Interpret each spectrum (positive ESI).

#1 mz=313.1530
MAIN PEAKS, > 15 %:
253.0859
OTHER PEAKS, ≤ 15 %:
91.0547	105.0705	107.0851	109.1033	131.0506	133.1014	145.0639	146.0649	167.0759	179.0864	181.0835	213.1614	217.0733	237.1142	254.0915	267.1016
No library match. Formula candidates: C11H26N2O6P+ 0.40. Fragments with one fitting formula: 133.1014 C10H13+, 107.0851 C8H11+, 105.0705 C8H9+, 91.0547 C7H7+. Retention 4.6 min.

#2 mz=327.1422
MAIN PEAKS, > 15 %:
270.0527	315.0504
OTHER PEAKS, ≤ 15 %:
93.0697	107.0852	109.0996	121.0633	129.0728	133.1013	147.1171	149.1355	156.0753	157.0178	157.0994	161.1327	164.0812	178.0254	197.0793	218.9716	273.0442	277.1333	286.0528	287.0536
Best ion formula, uncertain: C14H24NaO7+. This spectrum alone may not be enough to confirm it. Some main peaks are unassigned, so the spectrum may be mixed. Retention 4.5 min.

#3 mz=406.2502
MAIN PEAKS, > 15 %:
164.0712 [C9H10NO2+]	241.1663	243.1871 [C16H23N2+]	255.1863 [C17H23N2+]	256.1879	388.2415 [C25H30N3O+ (H2O lost)]	406.2513 [precursor]
OTHER PEAKS, ≤ 15 %:
123.0413	146.0590	151.1127 [C10H15O+]	161.0627	173.1311	213.1363	225.1355	237.1081	240.1611	244.1901	305.1268	349.2140	367.2710	403.2732	404.2799
Best ion formula, uncertain: C25H32N3O2+. Estimated probability 0.64. Retention 4.6 min.

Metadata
Sample origin: Ceratotherium simum simum
MS platform: maXis
Study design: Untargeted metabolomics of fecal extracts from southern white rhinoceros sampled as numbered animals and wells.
Material: feces
Extract: methanol
Method: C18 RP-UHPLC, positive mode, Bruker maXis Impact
Study: SD Zoo - TheWilds - Maxis
